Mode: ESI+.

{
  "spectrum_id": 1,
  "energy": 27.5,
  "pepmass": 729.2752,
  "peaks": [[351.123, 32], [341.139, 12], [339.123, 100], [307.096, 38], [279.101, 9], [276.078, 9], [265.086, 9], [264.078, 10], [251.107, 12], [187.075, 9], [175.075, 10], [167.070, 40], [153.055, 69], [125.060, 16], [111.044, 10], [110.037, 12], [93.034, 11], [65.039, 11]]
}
Tentative composition C37H45O15+. Estimated probability 0.83.
Peaks: m/z 65.039 C5H5+; m/z 93.034 C6H5O+; m/z 110.037 C6H6O2+•; m/z 111.044 C6H7O2+; m/z 125.060 C7H9O2+; m/z 153.055 C8H9O3+; m/z 167.070 C9H11O3+; m/z 175.075 C11H11O2+; m/z 187.075 C12H11O2+; m/z 251.107 C17H15O2+; m/z 264.078 C17H12O3+•; m/z 265.086 C17H13O3+; m/z 279.101 C18H15O3+; m/z 307.096 C19H15O4+; m/z 339.123 C20H19O5+; m/z 341.139 C20H21O5+; m/z 351.123 C21H19O5+

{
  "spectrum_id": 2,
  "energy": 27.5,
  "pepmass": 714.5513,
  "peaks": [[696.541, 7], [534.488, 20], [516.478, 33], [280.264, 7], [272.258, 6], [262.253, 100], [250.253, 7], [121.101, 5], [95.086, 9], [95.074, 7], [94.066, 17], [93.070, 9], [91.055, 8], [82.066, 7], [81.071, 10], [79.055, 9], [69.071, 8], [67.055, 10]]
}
Tentatively the lipid HexCer 34:2;O3 (C40H75NO9, [M+H]+). Estimated probability 0.61.
Peaks: m/z 67.055 C5H7+; m/z 69.071 C5H9+; m/z 79.055 C6H7+; m/z 81.071 C6H9+; m/z 82.066 C5H8N+; m/z 91.055 C7H7+; m/z 93.070 C7H9+; m/z 94.066 C6H8N+; m/z 95.086 C7H11+; m/z 121.101 C9H13+; m/z 250.253 C17H32N+; m/z 262.253 C18H32N+; m/z 272.258 C16H34NO2+; m/z 280.264 C18H34NO+; m/z 516.478 C34H62NO2+; m/z 534.488 C34H64NO3+; m/z 696.541 C40H74NO8+ loss of H2O

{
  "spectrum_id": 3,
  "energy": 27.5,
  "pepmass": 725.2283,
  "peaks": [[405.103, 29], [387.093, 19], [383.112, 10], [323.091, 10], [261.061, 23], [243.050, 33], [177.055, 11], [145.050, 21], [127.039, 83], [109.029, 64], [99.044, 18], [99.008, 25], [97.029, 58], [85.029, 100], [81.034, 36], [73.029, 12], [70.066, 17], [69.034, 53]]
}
Small ions: 145.050 C6H9O4+, 127.039 C6H7O3+, 109.029 C6H5O2+, 99.044 C5H7O2+, 99.008 C4H3O3+, 97.029 C5H5O2+, 85.029 C4H5O2+.

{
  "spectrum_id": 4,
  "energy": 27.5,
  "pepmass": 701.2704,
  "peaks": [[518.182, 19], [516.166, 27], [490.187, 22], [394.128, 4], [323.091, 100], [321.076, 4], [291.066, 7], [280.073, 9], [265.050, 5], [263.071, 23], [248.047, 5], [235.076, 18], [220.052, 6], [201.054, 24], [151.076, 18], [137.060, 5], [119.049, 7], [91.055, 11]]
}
Small ions: 91.055 C7H7+. Tentative formulas, best first: C38H41N2O11+, score 0.27.

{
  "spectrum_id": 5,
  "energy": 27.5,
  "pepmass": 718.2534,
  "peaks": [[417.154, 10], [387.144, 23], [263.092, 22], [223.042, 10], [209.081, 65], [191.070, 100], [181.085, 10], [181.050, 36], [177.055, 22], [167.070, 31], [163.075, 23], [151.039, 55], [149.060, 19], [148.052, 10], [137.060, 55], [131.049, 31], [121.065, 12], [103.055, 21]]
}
Small ions: 121.065 C8H9O+, 103.055 C8H7+. Tentative formulas, best first: C29H45NNaO18+, score 0.20; C31H44NO18+, score 0.11.

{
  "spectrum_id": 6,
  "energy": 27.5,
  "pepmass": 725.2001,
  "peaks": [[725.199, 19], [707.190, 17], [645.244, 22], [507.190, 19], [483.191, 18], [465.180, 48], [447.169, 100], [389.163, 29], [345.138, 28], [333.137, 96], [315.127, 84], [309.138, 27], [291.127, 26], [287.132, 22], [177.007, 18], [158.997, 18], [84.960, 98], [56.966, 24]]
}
Precursor loses H2O to 707.190, SO3 to 645.244.

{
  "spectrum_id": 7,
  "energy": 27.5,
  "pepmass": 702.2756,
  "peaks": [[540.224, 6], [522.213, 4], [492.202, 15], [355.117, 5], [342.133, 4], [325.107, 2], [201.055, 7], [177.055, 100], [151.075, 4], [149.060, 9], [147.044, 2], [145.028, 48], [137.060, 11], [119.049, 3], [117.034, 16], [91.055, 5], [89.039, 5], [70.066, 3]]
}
Likely formula C35H43NO14 ([M+H]+, ion C35H44NO14+). Estimated probability 0.83.
Peaks: m/z 89.039 C7H5+; m/z 91.055 C7H7+; m/z 117.034 C8H5O+; m/z 137.060 C8H9O2+; m/z 145.028 C9H5O2+; m/z 149.060 C9H9O2+; m/z 177.055 C10H9O3+; m/z 201.055 C12H9O3+; m/z 355.117 C20H19O6+; m/z 492.202 C28H30NO7+; m/z 522.213 C29H32NO8+; m/z 540.224 C29H34NO9+

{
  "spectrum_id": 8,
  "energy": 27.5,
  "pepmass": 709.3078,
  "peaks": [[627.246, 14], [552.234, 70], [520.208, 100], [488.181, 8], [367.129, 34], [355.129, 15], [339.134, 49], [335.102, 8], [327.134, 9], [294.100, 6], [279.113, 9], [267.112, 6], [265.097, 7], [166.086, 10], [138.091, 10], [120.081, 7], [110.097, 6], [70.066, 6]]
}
Small ions: 138.091 C8H12NO+, 120.081 C8H10N+, 110.097 C7H12N+.

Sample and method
Organism listed for the study: Bassia scoparia
Mass spectrometer: Q Exactive
Title: Reference metabolome of Bassia scoparia, several tissues, redundant spectra removed
